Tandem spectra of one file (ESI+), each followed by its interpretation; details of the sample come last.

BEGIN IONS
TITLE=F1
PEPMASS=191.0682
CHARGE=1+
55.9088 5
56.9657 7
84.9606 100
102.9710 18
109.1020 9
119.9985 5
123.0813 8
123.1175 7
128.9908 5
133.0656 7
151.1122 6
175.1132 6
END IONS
Composition C9H12NaO3+; not identified further. Another ion of the same compound would help confirm this. Some main peaks are unassigned, so the spectrum may be mixed.

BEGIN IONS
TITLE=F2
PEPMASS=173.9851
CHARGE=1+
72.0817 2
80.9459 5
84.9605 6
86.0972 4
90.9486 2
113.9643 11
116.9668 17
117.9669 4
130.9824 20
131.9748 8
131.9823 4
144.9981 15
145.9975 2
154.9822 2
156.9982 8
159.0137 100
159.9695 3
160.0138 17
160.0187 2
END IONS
Likely inorganic or metal-containing ion.

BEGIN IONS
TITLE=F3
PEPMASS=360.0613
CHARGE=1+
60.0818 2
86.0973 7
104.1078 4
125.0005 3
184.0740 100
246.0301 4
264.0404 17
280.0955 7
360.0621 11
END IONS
Small ions: 86.0973 C5H12N+. Candidate ion formulas, none certain: C10H20NO9P2+, score 0.22; C15H16NNaO6P+, score 0.13.

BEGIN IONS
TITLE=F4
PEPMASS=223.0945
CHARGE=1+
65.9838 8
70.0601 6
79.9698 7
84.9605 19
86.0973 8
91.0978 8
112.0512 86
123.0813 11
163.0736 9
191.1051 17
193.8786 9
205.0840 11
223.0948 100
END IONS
The ion at 112.0512 would be the monomer if this is a proton-bound dimer. Mass differences fit H2O to 205.0840, C2H4O2 to 163.0736. Candidate ion formulas, none certain: C8H11N6O2+, score 0.56. If right, neutral C8H10N6O2, [M+H]+. Under C8H11N6O2+: peaks explained: 205.0840 C8H9N6O+, 163.0736 C6H7N6+, 112.0512 C4H6N3O+.

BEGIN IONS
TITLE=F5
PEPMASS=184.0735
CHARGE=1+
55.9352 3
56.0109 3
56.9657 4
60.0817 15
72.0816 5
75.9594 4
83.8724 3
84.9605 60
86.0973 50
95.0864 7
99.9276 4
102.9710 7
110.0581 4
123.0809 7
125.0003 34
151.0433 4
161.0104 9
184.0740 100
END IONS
Composition C5H15NO4P+; not identified further. Likely class: Organic phosphoric acids and derivatives. May be an in-source fragment.
Peak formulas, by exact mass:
- 60.0817 = C3H10N+
- 72.0816 = C4H10N+
- 86.0973 = C5H12N+
- 125.0003 = C2H6O4P+
- 184.0740 = precursor

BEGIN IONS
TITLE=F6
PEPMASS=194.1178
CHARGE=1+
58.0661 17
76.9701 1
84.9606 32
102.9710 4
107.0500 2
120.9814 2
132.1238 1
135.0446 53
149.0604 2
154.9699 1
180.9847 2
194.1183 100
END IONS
[M]+ of C11H16NO2; best candidate, uncertain: (4-carboxyphenyl)methyl-trimethylazanium, C[N+](C)(C)Cc1ccc(C(=O)O)cc1.
Peak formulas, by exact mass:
- 58.0661 = C3H8N+
- 107.0500 = C7H7O+
- 135.0446 = C8H7O2+
- 194.1183 = precursor
Ranked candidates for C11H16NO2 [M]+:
- (4-carboxyphenyl)methyl-trimethylazanium, C[N+](C)(C)Cc1ccc(C(=O)O)cc1 53%
- (3-carboxyphenyl)methyl-trimethylazanium, C[N+](C)(C)Cc1cccc(C(=O)O)c1 5%
- other 42%

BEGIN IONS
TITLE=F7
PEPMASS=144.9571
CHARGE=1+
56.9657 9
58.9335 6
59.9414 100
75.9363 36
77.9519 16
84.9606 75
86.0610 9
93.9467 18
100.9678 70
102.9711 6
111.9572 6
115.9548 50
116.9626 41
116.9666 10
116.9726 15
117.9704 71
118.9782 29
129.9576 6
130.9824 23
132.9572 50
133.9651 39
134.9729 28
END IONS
Likely inorganic or metal-containing ion.

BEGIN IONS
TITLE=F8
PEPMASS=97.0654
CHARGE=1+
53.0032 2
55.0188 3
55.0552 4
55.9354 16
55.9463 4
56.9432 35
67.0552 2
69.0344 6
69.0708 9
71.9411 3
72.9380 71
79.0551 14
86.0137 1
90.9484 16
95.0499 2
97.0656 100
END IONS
Mass differences fit H2O to 79.0551, CO to 69.0708. Small ions: 79.0551 C6H7+, 69.0708 C5H9+, 69.0344 C4H5O+.

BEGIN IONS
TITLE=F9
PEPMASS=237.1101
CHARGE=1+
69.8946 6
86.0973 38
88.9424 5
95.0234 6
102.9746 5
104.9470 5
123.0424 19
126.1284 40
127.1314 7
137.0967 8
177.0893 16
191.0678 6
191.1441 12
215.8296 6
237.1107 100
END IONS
Mass differences fit C2H4O2 to 177.0893. Small ions: 137.0967 C9H13O+, 86.0973 C5H12N+.

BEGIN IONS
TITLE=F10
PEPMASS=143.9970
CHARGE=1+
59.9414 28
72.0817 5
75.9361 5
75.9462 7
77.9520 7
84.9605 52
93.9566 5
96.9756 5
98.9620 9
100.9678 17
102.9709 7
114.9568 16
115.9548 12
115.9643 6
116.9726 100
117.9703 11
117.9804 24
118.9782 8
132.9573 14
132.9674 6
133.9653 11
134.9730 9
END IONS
Likely inorganic or metal-containing ion.

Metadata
Mass spectrometer: Q Exactive
Sample metadata: material: chemical standards for GNPS library; run type: standard
Title: MSMS-Chooser - GNPS00007
Keywords: GNPS, MSMS-Chooser, Chemical Standards
